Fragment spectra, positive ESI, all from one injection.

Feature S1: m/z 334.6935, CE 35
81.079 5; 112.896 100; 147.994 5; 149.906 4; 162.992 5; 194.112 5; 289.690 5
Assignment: Likely inorganic or metal-containing ion. Elutes at 4.3 min.

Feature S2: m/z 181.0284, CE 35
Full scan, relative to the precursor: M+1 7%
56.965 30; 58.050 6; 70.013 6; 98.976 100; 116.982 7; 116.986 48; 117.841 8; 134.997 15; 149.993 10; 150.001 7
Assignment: Likely inorganic or metal-containing ion. Elutes at 4.3 min.

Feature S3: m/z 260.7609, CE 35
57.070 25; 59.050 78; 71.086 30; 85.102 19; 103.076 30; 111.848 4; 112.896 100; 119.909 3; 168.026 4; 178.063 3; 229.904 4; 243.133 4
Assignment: Small ions: 59.050 C3H7O+, 57.070 C4H9+. No confident formula. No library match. The spectrum may be mixed. Elutes at 4.3 min.

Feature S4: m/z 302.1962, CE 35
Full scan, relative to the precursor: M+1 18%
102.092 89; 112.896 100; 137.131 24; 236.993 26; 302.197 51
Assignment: Ion formula probably C15H28NO5+. This scan alone may not settle the call. Much of the strong signal is not assigned to this ion. Elutes at 4.3 min.

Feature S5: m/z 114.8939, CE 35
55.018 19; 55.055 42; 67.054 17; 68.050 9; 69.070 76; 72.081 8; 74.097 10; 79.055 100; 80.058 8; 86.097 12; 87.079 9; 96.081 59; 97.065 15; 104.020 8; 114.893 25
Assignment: No confident formula. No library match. The spectrum may be mixed. Elutes at 4.3 min.

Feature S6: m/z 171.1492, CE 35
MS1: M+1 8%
55.054 25 C4H7+; 72.045 100 C3H6NO+; 83.086 19 C6H11+; 83.988 13; 87.966 14; 89.071 50 C3H9N2O+; 96.922 15; 112.896 54; 156.063 13; 171.149 45 C9H19N2O+ (precursor)
Assignment: [M+H]+ of C9H18N2O; best candidate, uncertain: 3-Cyclohexyl-1,1-dimethylurea, CN(C)C(=O)NC1CCCCC1. Elutes at 4.3 min.
Candidates for C9H18N2O [M+H]+, with the chance of each: 3-Cyclohexyl-1,1-dimethylurea, CN(C)C(=O)NC1CCCCC1 0.59; N,N,4,4,6-pentamethyl-5,6-dihydro-1,3-oxazin-2-amine, CC1CC(C)(C)N=C(N(C)C)O1 0.05; none of these 0.36

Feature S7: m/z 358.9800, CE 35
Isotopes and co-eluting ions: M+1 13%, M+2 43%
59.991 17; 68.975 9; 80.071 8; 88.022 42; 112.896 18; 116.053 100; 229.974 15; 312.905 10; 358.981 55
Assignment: Reads as aluminium adduct ion (AlC15H8O7S+). Elutes at 4.3 min.

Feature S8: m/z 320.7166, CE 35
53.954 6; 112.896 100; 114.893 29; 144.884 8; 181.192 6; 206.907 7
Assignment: Likely inorganic or metal-containing ion. Elutes at 4.3 min.

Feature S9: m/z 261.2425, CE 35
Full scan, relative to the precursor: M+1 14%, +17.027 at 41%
57.070 33 C4H9+; 59.049 93 C3H7O+; 71.086 30 C5H11+; 85.101 16 C6H13+; 88.030 4; 103.076 27 C5H11O2+; 112.896 100; 162.041 4; 166.195 5
Assignment: C15H33O3+; most likely C15H32O3 as [M+H]+. No structure assigned. Class: Organooxygen compounds. Elutes at 4.4 min.
Candidates for C15H32O3 [M+H]+, with the chance of each: 1-[2-(2-methoxyethoxy)ethoxy]decane, CCCCCCCCCCOCCOCCOC 0.45; none of these 0.55

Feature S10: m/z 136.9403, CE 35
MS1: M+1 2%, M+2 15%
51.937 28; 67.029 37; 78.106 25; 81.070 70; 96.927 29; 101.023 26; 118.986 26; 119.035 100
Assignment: No confident formula. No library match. Elutes at 4.4 min.

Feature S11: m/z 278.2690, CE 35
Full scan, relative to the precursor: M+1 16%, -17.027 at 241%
57.070 33 C4H9+; 59.050 100 C3H7O+; 71.086 34 C5H11+; 85.102 29 C6H13+; 91.001 4; 94.064 3; 103.076 81 C5H11O2+; 121.086 14 C5H13O3+; 134.077 4; 149.024 5; 156.190 4; 182.948 5; 219.058 5; 222.166 4; 246.037 5
Assignment: Tentatively 1-[2-(2-methoxyethoxy)ethoxy]decane, CCCCCCCCCCOCCOCCOC or a related isomer (C15H32O3, [M+NH4]+). Elutes at 4.4 min.
Candidates for C15H32O3 [M+NH4]+, with the chance of each: 1-[2-(2-methoxyethoxy)ethoxy]decane, CCCCCCCCCCOCCOCCOC 0.52; 2-(1-decoxypropan-2-yloxy)ethanol, CCCCCCCCCCOCC(C)OCCO 0.04; none of these 0.44

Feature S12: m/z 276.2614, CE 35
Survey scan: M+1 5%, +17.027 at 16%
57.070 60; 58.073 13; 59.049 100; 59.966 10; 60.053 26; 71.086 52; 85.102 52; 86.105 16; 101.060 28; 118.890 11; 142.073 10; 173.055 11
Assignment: C16H35O3+; most likely C16H34O3 as [M+H]+. No structure assigned. The selected precursor is its M+1 isotope peak. Elutes at 4.4 min.

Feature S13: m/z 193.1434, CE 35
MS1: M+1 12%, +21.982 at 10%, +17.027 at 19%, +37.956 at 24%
57.034 4; 59.050 100 C3H7O+; 68.091 4; 81.952 4
Assignment: C9H21O4+; most likely C9H20O4 as [M+H]+. No structure assigned. Elutes at 4.4 min.
Candidates for C9H20O4 [M+H]+, with the chance of each: 2-[2-(2-hydroxypropoxy)propoxy]propan-1-ol, CC(O)COC(C)COC(C)CO 0.30; 3-[3-(3-hydroxypropoxy)propoxy]propan-1-ol, OCCCOCCCOCCCO 0.10; CC(CO)OCCCOCCCO (in silico) 0.03; none of these 0.57

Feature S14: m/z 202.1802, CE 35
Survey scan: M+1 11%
51.053 11; 55.057 9; 62.060 19 C2H8NO+; 73.056 11; 84.081 11 C5H10N+ tetrahydropyridinium (piperidine type); 85.065 12 C5H9O+; 102.055 16 C4H8NO2+; 102.092 100 C5H12NO+; 130.153 11; 142.123 45 C8H16NO+; 147.175 10; 191.205 10; 202.181 63 C11H24NO2+ (precursor)
Assignment: [M+H]+ of C11H23NO2, probably 4-Hydroxy-1-(2-hydroxyethyl)-2,2,6,6-tetramethylpiperidine, CC1(C)CC(O)CC(C)(C)N1CCO. Elutes at 4.4 min.
Candidates for C11H23NO2 [M+H]+, with the chance of each: 4-Hydroxy-1-(2-hydroxyethyl)-2,2,6,6-tetramethylpiperidine, CC1(C)CC(O)CC(C)(C)N1CCO 0.72; none of these 0.28

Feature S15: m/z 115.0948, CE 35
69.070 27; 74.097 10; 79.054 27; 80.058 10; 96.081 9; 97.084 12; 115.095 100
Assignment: [M+H]+ of C6H11NO; best candidate, uncertain: Caprolactam, OC1=NCCCCC1. The selected precursor is its M+1 isotope peak. The spectrum may be mixed. Elutes at 4.4 min.

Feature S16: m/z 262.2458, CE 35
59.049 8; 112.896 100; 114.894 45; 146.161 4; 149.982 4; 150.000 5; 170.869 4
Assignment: Composition C15H33O3+; not identified further. The selected precursor is its M+1 isotope peak. The spectrum may be mixed. Elutes at 4.4 min.

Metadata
Organism or sample type: Vibrio cholerae
Mass spectrometer: Thermo Fusion Orbitrap
Strain: N16961 background
Material: bacterial cells
Method: hilic pos
Genotype: wild type
This injection: sample source: Bacterial origin
Project: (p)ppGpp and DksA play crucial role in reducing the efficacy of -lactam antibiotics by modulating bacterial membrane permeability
